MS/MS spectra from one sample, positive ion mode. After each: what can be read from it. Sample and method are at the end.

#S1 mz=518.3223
strong (>30%): 86.0966 [C5H12N+] 146.9819 [C2H5NaO4P+] 313.2741 [C19H37O3+]
medium (5-30%): 57.0704 [C4H9+] 71.0860 [C5H11+] 81.0702 [C6H9+] 95.0857 [C7H11+] 97.1013 [C7H13+] 104.1071 [C5H14NO+] 184.0737 257.2484 [C16H33O2+] 314.2778 459.2486 [C21H41NaO7P+ (loss of C3H9N)] 518.3206 [C24H50NNaO7P+ (precursor)]
Annotation: A weak lead: LPC 16:0, C24H50NO7P, [M+Na]+. Estimated probability 0.70. RT = 5.0 min

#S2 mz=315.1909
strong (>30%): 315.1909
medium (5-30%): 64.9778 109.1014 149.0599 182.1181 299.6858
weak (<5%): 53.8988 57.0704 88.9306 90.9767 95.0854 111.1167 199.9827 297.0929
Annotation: Fragments with one fitting formula: 111.1167 C8H15+, 109.1014 C8H13+, 95.0854 C7H11+, 57.0704 C4H9+. Ranked ion formulas (unconfirmed): C15H27N2O5+ (score 0.14, explains 51%). RT = 5.0 min

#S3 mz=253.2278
strong (>30%): 210.2219 [C14H28N+ (loss of HNCO)] 253.2278 [C15H29N2O+ (precursor)]
medium (5-30%): 61.0289 73.0400 [C2H5N2O+ (loss of C13H24)] 81.0338 [C5H5O+ (loss of C10H24N2)] 81.0700 [C6H9+ (loss of C9H20N2O)] 85.0286 91.0390 91.8923 95.0857 [C7H11+ (loss of C8H18N2O)] 97.0285 109.1013 [C8H13+ (loss of C7H16N2O)] 127.0391 154.1591 [C10H20N+ (loss of C5H9NO)]
Annotation: Best ion formula, uncertain: C15H29N2O+. The call may need more than this one scan. Estimated probability 0.79. RT = 5.0 min

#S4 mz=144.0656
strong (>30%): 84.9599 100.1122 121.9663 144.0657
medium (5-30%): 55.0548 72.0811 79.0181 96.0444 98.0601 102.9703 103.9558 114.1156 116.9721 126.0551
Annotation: Composition C6H10NO3+; not identified further. This ion alone may not settle the call. Much of the strong signal is not assigned to this ion. RT = 5.0 min

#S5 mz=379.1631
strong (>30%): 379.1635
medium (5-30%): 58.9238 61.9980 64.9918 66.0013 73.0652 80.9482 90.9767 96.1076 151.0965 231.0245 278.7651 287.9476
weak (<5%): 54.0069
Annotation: Best ion formula, uncertain: C20H24N2NaO4+. A better scan would help confirm this. RT = 5.0 min

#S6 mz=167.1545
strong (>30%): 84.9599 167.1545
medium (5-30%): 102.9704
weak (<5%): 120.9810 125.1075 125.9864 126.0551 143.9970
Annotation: Best ion formula, uncertain: C10H19N2+. Possibly formed in the source. Much of the strong signal is not assigned to this ion. RT = 5.0 min

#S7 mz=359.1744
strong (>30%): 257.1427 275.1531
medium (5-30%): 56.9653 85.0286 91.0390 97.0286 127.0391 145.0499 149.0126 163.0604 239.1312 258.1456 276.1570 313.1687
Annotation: Losses from the precursor: CH2O2 to 313.1687. Fragments with one fitting formula: 145.0499 C6H9O4+, 127.0391 C6H7O3+, 97.0286 C5H5O2+, 91.0390 C3H7O3+, 85.0286 C4H5O2+. RT = 5.1 min

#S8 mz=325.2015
strong (>30%): 209.1175 [C12H17O3+ (loss of C6H12O2)] 237.1125 [C13H17O4+ (loss of C5H12O)]
medium (5-30%): 57.0704 [C4H9+] 153.0548 [C8H9O3+ (loss of C10H20O2)] 210.1210 238.1158 269.1388 [C14H21O5+ (loss of C4H8)] 293.1751 [C17H25O4+ (loss of CH4O)]
weak (<5%): 111.0442 115.0392 181.0493 [C9H9O4+ (loss of C9H20O)] 191.1071 [C12H15O2+ (loss of C6H14O3)] 219.1018 325.2014 [C18H29O5+ (precursor)]
Annotation: Ion C18H29O5+, likely [M+H]+ of C18H28O5; structure open. Estimated probability 0.83. RT = 5.0 min

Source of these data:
Organism: Homo sapiens
Instrument: Q Exactive
Sample: material: human milk
Keywords: Human milk, Breastmilk
